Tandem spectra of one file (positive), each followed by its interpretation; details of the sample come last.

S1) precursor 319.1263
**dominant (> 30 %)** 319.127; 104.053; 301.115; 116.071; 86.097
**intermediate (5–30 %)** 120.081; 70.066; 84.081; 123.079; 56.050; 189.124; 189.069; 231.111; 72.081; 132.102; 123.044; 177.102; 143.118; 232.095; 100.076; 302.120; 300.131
Precursor loses H2O to 301.115. Low-mass fragments fit 116.071 C5H10NO2+, 86.097 C5H12N+, 84.081 C5H10N+, 72.081 C4H10N+, 70.066 C4H8N+, 56.050 C3H6N+. Possible markers: 86.097 (leucine or isoleucine immonium), 84.081 (lysine or pipecolate immonium), 70.066 (proline immonium). RT 2.1 min.

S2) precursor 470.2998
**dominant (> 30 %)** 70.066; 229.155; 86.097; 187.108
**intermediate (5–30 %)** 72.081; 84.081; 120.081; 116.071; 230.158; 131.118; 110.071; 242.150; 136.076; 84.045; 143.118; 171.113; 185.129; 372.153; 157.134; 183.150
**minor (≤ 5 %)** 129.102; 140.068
Tentatively CCC(C)C(NC(=O)C1CCCN1C(=O)C(CCC(N)=O)NC(=O)C(N)CC(C)C)C(=O)O or a related isomer (C22H39N5O6, [M+H]+). RT 2.1 min.
Peaks:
- 70.066 C4H8N+
- 72.081 C4H10N+
- 84.045 C4H6NO+
- 84.081 C5H10N+
- 86.097 C5H12N+
- 110.071 C5H8N3+
- 116.071 C5H10NO2+
- 129.102 C6H13N2O+
- 131.118 C6H15N2O+
- 136.076 C8H10NO+
- 143.118 C7H15N2O+
- 157.134 C8H17N2O+
- 171.113 C8H15N2O2+
- 183.150 C10H19N2O+
- 185.129 C9H17N2O2+
- 187.108 C8H15N2O3+
- 229.155 C11H21N2O3+
- 242.150 C11H20N3O3+

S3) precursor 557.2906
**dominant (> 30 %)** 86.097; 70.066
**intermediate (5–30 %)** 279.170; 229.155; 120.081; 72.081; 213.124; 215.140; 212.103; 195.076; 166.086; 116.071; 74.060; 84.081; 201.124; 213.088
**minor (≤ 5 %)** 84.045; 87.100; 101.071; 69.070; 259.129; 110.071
Ion formula probably C24H41N6O9+. RT 2.1 min.
Peaks:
- 70.066 C4H8N+
- 72.081 C4H10N+
- 74.060 C3H8NO+
- 84.045 C4H6NO+
- 84.081 C5H10N+
- 86.097 C5H12N+
- 116.071 C5H10NO2+
- 166.086 C9H12NO2+
- 195.076 C9H11N2O3+
- 201.124 C9H17N2O3+
- 212.103 C9H14N3O3+
- 213.124 C10H17N2O3+
- 215.140 C10H19N2O3+
- 229.155 C11H21N2O3+
- 279.170 C15H23N2O3+

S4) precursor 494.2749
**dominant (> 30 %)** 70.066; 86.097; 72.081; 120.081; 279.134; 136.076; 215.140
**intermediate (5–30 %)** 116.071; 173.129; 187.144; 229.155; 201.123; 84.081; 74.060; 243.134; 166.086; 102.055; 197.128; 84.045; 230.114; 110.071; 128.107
Low-mass fragments fit 116.071 C5H10NO2+, 102.055 C4H8NO2+, 86.097 C5H12N+, 84.081 C5H10N+, 84.045 C4H6NO+, 74.060 C3H8NO+, 72.081 C4H10N+, 70.066 C4H8N+. Possible markers: 86.097 (leucine or isoleucine immonium), 84.081 (lysine or pipecolate immonium), 70.066 (proline immonium). RT 2.1 min.

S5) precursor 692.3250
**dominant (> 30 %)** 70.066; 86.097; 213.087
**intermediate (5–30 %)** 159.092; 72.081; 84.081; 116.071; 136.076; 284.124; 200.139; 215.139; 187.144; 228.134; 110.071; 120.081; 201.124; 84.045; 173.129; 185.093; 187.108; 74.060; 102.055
Low-mass fragments fit 159.092 C10H11N2+, 116.071 C5H10NO2+, 102.055 C4H8NO2+, 86.097 C5H12N+, 84.081 C5H10N+, 84.045 C4H6NO+, 74.060 C3H8NO+, 72.081 C4H10N+, 70.066 C4H8N+. Possible markers: 159.092 (tryptophan immonium), 86.097 (leucine or isoleucine immonium), 84.081 (lysine or pipecolate immonium). RT 2.2 min.

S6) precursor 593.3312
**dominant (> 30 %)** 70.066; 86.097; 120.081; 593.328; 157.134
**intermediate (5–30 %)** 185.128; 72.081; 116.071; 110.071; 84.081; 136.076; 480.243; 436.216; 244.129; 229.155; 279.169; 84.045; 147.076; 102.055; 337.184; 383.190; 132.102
Ion formula probably C26H46N6NaO8+. Another ion of the same compound would help confirm this. RT 2.2 min.
Peaks:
- 70.066 C4H8N+
- 72.081 C4H10N+
- 84.045 C4H6NO+
- 84.081 C5H10N+
- 86.097 C5H12N+
- 102.055 C4H8NO2+
- 110.071 C5H8N3+
- 116.071 C5H10NO2+
- 132.102 C6H14NO2+
- 136.076 C8H10NO+
- 147.076 C5H11N2O3+
- 157.134 C8H17N2O+
- 185.128 C9H17N2O2+
- 229.155 C11H21N2O3+
- 244.129 C10H18N3O4+
- 436.216 C18H31N5NaO6+
- 593.328 C26H46N6NaO8+ precursor

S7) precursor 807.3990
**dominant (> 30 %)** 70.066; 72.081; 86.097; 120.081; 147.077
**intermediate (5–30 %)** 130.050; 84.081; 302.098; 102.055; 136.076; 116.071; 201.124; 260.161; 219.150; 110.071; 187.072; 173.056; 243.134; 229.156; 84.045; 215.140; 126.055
Ion formula probably C38H56N8NaO10+. Another ion of the same compound would help confirm this. RT 2.3 min.
Peaks:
- 70.066 C4H8N+
- 72.081 C4H10N+
- 84.045 C4H6NO+
- 84.081 C5H10N+
- 86.097 C5H12N+
- 102.055 C4H8NO2+
- 110.071 C5H8N3+
- 116.071 C5H10NO2+
- 126.055 C6H8NO2+
- 130.050 C5H8NO3+
- 136.076 C8H10NO+
- 147.077 C5H11N2O3+
- 219.150 C13H19N2O+

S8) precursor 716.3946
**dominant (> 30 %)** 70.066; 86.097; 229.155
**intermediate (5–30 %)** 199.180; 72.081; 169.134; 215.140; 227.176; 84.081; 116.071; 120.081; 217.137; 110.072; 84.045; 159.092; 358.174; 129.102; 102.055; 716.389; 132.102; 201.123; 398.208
Low-mass fragments fit 159.092 C10H11N2+, 116.071 C5H10NO2+, 102.055 C4H8NO2+, 86.097 C5H12N+, 84.081 C5H10N+, 84.045 C4H6NO+, 72.081 C4H10N+, 70.066 C4H8N+. Possible markers: 86.097 (leucine or isoleucine immonium), 70.066 (proline immonium). RT 2.5 min.

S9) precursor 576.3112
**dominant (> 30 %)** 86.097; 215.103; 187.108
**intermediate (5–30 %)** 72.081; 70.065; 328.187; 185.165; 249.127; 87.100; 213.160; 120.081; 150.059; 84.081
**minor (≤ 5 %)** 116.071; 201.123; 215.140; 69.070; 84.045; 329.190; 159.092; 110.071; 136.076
Low-mass fragments fit 86.097 C5H12N+, 84.081 C5H10N+, 72.081 C4H10N+, 70.065 C4H8N+. Possible markers: 86.097 (leucine or isoleucine immonium), 70.065 (proline immonium). RT 2.6 min.

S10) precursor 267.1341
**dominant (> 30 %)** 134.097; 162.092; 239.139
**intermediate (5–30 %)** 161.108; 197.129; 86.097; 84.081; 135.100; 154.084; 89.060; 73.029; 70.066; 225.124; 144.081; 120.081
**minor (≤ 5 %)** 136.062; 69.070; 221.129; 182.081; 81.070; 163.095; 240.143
C13H19N2O4+; most likely C13H18N2O4 as [M+H]+. No structure assigned. RT 2.6 min.
Peaks:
- 69.070 C5H9+
- 70.066 C4H8N+
- 73.029 C3H5O2+
- 81.070 C6H9+
- 84.081 C5H10N+
- 86.097 C5H12N+
- 89.060 C4H9O2+
- 134.097 C9H12N+
- 144.081 C10H10N+
- 161.108 C10H13N2+
- 162.092 C10H12NO+
- 182.081 C9H12NO3+ loss of C4H7NO
- 197.129 C10H17N2O2+ loss of C3H2O2
- 221.129 C12H17N2O2+ loss of CH2O2
- 225.124 C11H17N2O3+ loss of C2H2O
- 239.139 C12H19N2O3+ loss of CO
Structure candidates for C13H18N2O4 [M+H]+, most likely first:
- CC(=O)NC(CCCCn1cccc1C=O)C(=O)O (in silico), p=0.19
- not listed, p=0.81

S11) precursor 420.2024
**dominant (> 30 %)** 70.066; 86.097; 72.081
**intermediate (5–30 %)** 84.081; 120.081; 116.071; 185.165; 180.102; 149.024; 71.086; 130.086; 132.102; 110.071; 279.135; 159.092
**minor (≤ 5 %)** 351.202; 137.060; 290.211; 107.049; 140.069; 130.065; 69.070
Ion formula probably C22H30NO7+. This spectrum alone may not be enough to confirm it. RT 2.8 min.
Peaks:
- 70.066 C4H8N+
- 71.086 C5H11+
- 72.081 C4H10N+
- 84.081 C5H10N+
- 86.097 C5H12N+
- 107.049 C7H7O+
- 116.071 C5H10NO2+
- 130.086 C6H12NO2+
- 132.102 C6H14NO2+
- 137.060 C8H9O2+
- 149.024 C8H5O3+
- 180.102 C10H14NO2+
- 290.211 C18H28NO2+
Structure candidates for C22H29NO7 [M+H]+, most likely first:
- O=C(O)C1OC(Oc2ccc3c(c2)C24CCCCC2C(C3)NCC4)C(O)C(O)C1O, p=0.27
- O=C(O)C1OC(Oc2ccc3c(c2)C24CCNC(CC2)CC4CC3)C(O)C(O)C1O, p=0.03
- not listed, p=0.70

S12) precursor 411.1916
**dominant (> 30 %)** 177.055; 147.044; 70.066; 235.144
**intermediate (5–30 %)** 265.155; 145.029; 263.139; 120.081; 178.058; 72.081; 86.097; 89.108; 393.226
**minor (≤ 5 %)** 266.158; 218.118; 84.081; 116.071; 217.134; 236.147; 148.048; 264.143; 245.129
Tentatively COc1cc(C=CC(=O)NCCCCNC(=O)C=Cc2ccc(O)cc2)ccc1O (C23H26N2O5, [M+H]+). RT 3.0 min.
Peaks:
- 70.066 C4H8N+
- 72.081 C4H10N+
- 84.081 C5H10N+
- 86.097 C5H12N+
- 89.108 C4H13N2+
- 116.071 C5H10NO2+
- 145.029 C9H5O2+
- 147.044 C9H7O2+
- 177.055 C10H9O3+
- 218.118 C13H16NO2+
- 235.144 C13H19N2O2+
- 263.139 C14H19N2O3+
- 265.155 C14H21N2O3+
Structure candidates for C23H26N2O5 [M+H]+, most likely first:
- COc1cc(C=CC(=O)NCCCCNC(=O)C=Cc2ccc(O)cc2)ccc1O, p=0.69
- Coumaroyl feruloylputrescine, COc1cc(C=CC(=O)N(CCCCN)C(=O)C=Cc2ccc(O)cc2)ccc1O, p=0.04
- not listed, p=0.27

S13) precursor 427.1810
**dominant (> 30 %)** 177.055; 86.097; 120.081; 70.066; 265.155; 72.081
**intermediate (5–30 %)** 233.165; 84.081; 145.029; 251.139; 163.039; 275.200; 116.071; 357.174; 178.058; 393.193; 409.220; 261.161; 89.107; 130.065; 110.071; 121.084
Precursor loses H2S to 393.193. Low-mass fragments fit 130.065 C9H8N+, 116.071 C5H10NO2+, 89.107 C4H13N2+, 86.097 C5H12N+, 84.081 C5H10N+, 72.081 C4H10N+, 70.066 C4H8N+. Possible markers: 86.097 (leucine or isoleucine immonium), 84.081 (lysine or pipecolate immonium), 70.066 (proline immonium). Ranked ion formulas (unconfirmed): C22H27N4O3S+ 0.09. RT 3.0 min.

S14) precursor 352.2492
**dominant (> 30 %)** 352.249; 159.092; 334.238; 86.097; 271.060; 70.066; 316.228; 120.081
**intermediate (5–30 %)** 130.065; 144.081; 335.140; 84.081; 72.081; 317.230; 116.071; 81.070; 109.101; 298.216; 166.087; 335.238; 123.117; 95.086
C20H34NO4+; most likely C20H33NO4 as [M+H]+. No structure assigned. RT 3.0 min.
Peaks:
- 70.066 C4H8N+
- 72.081 C4H10N+
- 81.070 C6H9+
- 84.081 C5H10N+
- 86.097 C5H12N+
- 95.086 C7H11+
- 109.101 C8H13+
- 116.071 C5H10NO2+
- 123.117 C9H15+
- 130.065 C9H8N+
- 144.081 C10H10N+
- 166.087 C9H12NO2+
- 298.216 C20H28NO+ loss of 3 H2O
- 316.228 C20H30NO2+ loss of 2 H2O
- 334.238 C20H32NO3+ loss of H2O
- 352.249 C20H34NO4+ precursor

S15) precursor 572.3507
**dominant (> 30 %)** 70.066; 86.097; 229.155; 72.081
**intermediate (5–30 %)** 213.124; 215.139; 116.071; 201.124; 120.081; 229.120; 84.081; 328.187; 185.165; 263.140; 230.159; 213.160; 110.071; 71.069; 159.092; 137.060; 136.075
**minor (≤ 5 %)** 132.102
Low-mass fragments fit 116.071 C5H10NO2+, 86.097 C5H12N+, 84.081 C5H10N+, 72.081 C4H10N+, 70.066 C4H8N+. Possible markers: 86.097 (leucine or isoleucine immonium), 70.066 (proline immonium). RT 3.0 min.

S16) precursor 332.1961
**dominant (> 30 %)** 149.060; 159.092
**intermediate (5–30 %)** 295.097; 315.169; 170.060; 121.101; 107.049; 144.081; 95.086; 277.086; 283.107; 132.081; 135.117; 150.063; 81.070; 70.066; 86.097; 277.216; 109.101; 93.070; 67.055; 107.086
Ion formula probably C18H26N3O3+. RT 3.1 min.
Peaks:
- 67.055 C5H7+
- 70.066 C4H8N+
- 81.070 C6H9+
- 86.097 C5H12N+
- 93.070 C7H9+
- 95.086 C7H11+
- 107.049 C7H7O+
- 107.086 C8H11+
- 109.101 C8H13+
- 121.101 C9H13+
- 132.081 C9H10N+
- 135.117 C10H15+
- 144.081 C10H10N+
- 149.060 C9H9O2+
- 159.092 C10H11N2+
- 170.060 C11H8NO+
- 315.169 C18H23N2O3+ loss of NH3

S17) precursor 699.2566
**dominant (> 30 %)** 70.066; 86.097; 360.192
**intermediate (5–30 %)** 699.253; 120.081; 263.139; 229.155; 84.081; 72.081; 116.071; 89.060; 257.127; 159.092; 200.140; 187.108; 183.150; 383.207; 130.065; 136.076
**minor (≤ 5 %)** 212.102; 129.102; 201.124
Low-mass fragments fit 159.092 C10H11N2+, 130.065 C9H8N+, 116.071 C5H10NO2+, 89.060 C4H9O2+, 86.097 C5H12N+, 84.081 C5H10N+, 72.081 C4H10N+, 70.066 C4H8N+. Possible markers: 86.097 (leucine or isoleucine immonium), 84.081 (lysine or pipecolate immonium), 70.066 (proline immonium). Ranked ion formulas (unconfirmed): C26H43N4O18+ 0.16. RT 3.1 min.

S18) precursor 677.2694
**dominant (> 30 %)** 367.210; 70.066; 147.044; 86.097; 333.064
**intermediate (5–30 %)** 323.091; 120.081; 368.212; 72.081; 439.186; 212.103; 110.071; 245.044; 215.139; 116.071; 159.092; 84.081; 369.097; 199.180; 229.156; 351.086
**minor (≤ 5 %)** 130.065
Low-mass fragments fit 159.092 C10H11N2+, 116.071 C5H10NO2+, 86.097 C5H12N+, 84.081 C5H10N+, 72.081 C4H10N+, 70.066 C4H8N+. Possible markers: 86.097 (leucine or isoleucine immonium), 70.066 (proline immonium). RT 3.1 min.

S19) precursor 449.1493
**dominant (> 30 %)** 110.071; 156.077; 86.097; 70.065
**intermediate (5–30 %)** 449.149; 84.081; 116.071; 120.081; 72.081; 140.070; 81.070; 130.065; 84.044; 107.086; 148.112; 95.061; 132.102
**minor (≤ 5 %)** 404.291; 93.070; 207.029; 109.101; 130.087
Low-mass fragments fit 148.112 C10H14N+, 130.065 C9H8N+, 116.071 C5H10NO2+, 107.086 C8H11+, 95.061 C5H7N2+, 86.097 C5H12N+, 84.081 C5H10N+, 84.044 C4H6NO+, 81.070 C6H9+, 72.081 C4H10N+, 70.065 C4H8N+. Possible markers: 86.097 (leucine or isoleucine immonium), 84.081 (lysine or pipecolate immonium), 70.065 (proline immonium). Ranked ion formulas (unconfirmed): C20H25N4O6S+ 0.15. RT 3.2 min.

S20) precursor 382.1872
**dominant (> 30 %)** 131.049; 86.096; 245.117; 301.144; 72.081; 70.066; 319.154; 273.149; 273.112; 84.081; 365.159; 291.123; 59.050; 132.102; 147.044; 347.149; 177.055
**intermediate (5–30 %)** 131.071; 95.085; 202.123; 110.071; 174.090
Ion formula probably C19H28NO7+. RT 3.3 min.
Peaks:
- 59.050 C3H7O+
- 95.085 C7H11+
- 131.049 C9H7O+
- 131.071 C6H11O3+
- 147.044 C9H7O2+
- 177.055 C10H9O3+
- 202.123 C13H16NO+
- 245.117 C15H17O3+
- 273.112 C16H17O4+
- 273.149 C17H21O3+
- 291.123 C16H19O5+ loss of C3H9NO2
- 301.144 C18H21O4+ loss of CH7NO3
- 319.154 C18H23O5+ loss of CH5NO2
- 347.149 C19H23O6+ loss of H2O + NH3
- 365.159 C19H25O7+ loss of NH3

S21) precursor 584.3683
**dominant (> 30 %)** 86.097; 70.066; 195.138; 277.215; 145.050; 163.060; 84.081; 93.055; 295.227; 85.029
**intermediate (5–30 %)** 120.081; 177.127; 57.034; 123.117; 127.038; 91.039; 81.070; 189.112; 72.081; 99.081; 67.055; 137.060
Low-mass fragments fit 123.117 C9H15+, 93.055 C3H9O3+, 91.039 C3H7O3+, 86.097 C5H12N+, 85.029 C4H5O2+, 84.081 C5H10N+, 81.070 C6H9+, 72.081 C4H10N+, 70.066 C4H8N+, 67.055 C5H7+, 57.034 C3H5O+. Possible markers: 86.097 (leucine or isoleucine immonium), 84.081 (lysine or pipecolate immonium), 70.066 (proline immonium). Ranked ion formulas (unconfirmed): C31H55NO7P+ 0.16. RT 3.4 min.

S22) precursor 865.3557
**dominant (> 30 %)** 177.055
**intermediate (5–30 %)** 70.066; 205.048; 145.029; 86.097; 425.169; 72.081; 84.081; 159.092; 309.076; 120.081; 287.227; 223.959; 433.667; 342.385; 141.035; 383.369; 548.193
Low-mass fragments fit 86.097 C5H12N+, 84.081 C5H10N+, 72.081 C4H10N+, 70.066 C4H8N+. Possible markers: 70.066 (proline immonium). RT 3.4 min.

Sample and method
Source: Mus musculus
MS platform: Q Exactive
Study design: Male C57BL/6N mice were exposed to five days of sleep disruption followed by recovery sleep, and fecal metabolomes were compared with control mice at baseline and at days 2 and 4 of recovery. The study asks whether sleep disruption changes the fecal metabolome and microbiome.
Strain: C57BL/6N
Method: C18 UHPLC, Q Exactive, positive mode
Material: feces
Study: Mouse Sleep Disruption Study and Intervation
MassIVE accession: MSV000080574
